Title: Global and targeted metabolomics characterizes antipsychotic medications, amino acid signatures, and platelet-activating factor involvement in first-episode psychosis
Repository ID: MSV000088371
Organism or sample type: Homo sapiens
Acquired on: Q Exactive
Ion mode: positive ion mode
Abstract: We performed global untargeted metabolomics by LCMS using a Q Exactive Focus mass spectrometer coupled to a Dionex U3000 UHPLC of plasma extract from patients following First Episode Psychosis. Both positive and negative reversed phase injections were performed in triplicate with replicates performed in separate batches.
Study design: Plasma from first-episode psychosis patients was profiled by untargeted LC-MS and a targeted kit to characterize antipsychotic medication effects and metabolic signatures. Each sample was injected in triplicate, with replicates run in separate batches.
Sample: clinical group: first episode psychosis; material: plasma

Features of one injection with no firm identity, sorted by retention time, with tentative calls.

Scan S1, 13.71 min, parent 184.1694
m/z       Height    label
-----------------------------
53.0025   9         C3HO+
55.0545   31        C4H7+
56.9649   4
57.0701   11        C4H9+
57.9351   19
69.0699   12        C5H9+
86.0964   15        C5H12N+ (loss of C6H10O)
98.9842   12
116.9718  9
184.1696  100       precursor
Annotation: Tentative composition C11H22NO+. (p = 0.71)

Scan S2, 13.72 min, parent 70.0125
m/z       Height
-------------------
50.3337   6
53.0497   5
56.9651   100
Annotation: Reads as inorganic or metal-containing ion. A better scan would help confirm this. (p = 0.78)

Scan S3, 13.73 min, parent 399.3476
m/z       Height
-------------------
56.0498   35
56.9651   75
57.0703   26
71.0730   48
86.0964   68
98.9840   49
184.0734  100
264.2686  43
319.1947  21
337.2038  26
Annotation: Fragments with one fitting formula: 86.0964 C5H12N+, 57.0703 C4H9+, 56.0498 C3H6N+. No confident formula. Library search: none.

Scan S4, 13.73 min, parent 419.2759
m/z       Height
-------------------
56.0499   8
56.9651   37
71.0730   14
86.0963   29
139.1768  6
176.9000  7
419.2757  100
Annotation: Fragments with one fitting formula: 86.0963 C5H12N+, 56.0499 C3H6N+. No confident formula. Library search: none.

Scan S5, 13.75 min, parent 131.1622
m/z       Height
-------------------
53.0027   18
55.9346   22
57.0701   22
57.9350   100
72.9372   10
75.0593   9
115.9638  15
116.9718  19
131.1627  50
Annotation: Reads as inorganic or metal-containing ion. A better scan would help confirm this. (p = 0.78)

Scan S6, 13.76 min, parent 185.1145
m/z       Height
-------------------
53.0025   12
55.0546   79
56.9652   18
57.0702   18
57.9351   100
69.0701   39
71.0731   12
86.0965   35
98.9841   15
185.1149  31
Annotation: Fragments with one fitting formula: 57.0702 C4H9+. No confident formula. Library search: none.

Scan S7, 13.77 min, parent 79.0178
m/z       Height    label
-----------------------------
50.1774   4
50.7131   4
53.0025   100       C3HO+ (loss of C2H2)
53.0390   8
53.9979   5
54.5393   4
55.0181   6
56.3069   4
63.9979   21
79.0213   28
Annotation: Tentative composition C5H3O+. A better scan would help confirm this. (p = 0.71)

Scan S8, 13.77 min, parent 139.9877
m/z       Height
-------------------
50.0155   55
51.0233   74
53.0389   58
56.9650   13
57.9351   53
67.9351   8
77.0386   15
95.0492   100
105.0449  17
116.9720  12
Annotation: No confident formula. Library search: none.
